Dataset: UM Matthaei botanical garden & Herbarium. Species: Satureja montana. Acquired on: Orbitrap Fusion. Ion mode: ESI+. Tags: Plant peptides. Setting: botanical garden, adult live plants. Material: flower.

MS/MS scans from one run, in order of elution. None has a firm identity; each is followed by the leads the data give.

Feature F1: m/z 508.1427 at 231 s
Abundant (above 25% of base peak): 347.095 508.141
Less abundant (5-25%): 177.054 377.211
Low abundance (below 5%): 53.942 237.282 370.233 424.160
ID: Fragment formulas: 347.095 C12H20NaO10+, 177.054 C10H9O3+. Tentative composition C21H27NNaO12+.
Chance of each structure for C21H27NO12 [M+Na]+: O=C(OC1OC(CO)C(O)C(O)C1OC1OC(CO)C(O)C(O)C1O)c1c[nH]c2ccccc12: 0.14; none of these: 0.86

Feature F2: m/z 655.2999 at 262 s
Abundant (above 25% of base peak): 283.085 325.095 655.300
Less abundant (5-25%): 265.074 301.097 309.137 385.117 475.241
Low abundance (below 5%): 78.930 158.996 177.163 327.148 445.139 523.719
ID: Tentative composition C32H47O14+. A better scan would help confirm this. Much of the strong signal is not assigned to this ion.

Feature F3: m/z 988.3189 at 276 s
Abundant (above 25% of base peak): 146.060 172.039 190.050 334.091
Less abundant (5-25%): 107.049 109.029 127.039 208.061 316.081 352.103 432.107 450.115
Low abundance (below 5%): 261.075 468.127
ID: Fragments with one fitting formula: 127.039 C6H7O3+, 109.029 C6H5O2+, 107.049 C7H7O+.

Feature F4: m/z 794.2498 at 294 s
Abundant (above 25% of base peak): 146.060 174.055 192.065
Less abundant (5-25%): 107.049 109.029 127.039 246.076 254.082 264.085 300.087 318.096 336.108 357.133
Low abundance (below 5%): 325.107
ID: Main product ions: 336.108 C16H18NO7+, 318.096 C16H16NO6+, 300.087 C16H14NO5+, 192.065 C10H10NO3+, 174.055 C10H8NO2+, 146.060 C9H8NO+. Tentative composition C36H44NO19+.

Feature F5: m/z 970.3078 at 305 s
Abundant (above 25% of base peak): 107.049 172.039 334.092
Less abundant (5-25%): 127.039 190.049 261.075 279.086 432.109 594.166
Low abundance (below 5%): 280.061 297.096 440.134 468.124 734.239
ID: Fragments with one fitting formula: 127.039 C6H7O3+, 107.049 C7H7O+.

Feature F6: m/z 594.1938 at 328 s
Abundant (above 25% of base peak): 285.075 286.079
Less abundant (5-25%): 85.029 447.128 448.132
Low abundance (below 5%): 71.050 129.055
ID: Fragments with one fitting formula: 85.029 C4H5O2+. Candidate ion formulas, none certain: C24H37NO14P+ (100% of fragment height); C29H33NNaO11+ (100% of fragment height).

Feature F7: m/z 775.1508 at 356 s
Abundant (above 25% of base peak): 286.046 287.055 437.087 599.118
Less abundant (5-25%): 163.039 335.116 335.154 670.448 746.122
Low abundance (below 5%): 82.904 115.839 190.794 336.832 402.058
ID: Neutral losses: C6H8O6 to 599.118. Tentative composition C38H31O18+. A better scan would help confirm this.

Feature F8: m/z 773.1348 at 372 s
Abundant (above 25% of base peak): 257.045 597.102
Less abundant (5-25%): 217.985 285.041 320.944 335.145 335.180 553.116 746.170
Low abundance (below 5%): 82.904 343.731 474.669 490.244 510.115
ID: Neutral losses: C6H8O6 to 597.102. Peaks explained: 597.102 C32H21O12+, 257.045 C14H9O5+. Tentative composition C38H29O18+.
